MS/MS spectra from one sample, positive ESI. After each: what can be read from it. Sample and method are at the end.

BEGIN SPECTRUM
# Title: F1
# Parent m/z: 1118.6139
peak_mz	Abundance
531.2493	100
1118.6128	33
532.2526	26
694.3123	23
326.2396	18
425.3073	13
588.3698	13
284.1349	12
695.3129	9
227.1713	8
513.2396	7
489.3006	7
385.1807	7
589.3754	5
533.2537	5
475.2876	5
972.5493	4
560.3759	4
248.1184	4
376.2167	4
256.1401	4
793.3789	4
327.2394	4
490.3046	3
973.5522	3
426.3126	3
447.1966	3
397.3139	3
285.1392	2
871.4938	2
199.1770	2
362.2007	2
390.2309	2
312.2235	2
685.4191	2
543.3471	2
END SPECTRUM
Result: Best ion formula, uncertain: C56H84N11O13+. Much of the strong signal is not assigned to this ion. tR 250 s.

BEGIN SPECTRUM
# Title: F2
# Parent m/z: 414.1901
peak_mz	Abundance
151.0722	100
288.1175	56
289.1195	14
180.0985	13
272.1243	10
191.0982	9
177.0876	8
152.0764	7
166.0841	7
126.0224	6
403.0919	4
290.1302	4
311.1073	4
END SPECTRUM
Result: Best ion formula, uncertain: C20H32NO6S+. This scan alone may not settle the call. Much of the strong signal is not assigned to this ion. tR 254 s.

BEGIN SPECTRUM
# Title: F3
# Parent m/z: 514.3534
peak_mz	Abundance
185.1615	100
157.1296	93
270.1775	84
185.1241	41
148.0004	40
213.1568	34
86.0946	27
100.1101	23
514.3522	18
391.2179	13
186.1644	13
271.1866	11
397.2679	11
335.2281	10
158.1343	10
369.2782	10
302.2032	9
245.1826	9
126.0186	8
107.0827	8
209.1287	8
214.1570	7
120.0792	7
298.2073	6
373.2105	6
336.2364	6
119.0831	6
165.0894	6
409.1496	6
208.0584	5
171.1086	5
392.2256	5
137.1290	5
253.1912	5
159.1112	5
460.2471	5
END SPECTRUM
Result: Fragments with one fitting formula: 100.1101 C6H14N+, 86.0946 C5H12N+. No confident formula. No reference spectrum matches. tR 261 s.

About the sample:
Organism or sample type: Mus musculus
Acquired on: impact
Preparation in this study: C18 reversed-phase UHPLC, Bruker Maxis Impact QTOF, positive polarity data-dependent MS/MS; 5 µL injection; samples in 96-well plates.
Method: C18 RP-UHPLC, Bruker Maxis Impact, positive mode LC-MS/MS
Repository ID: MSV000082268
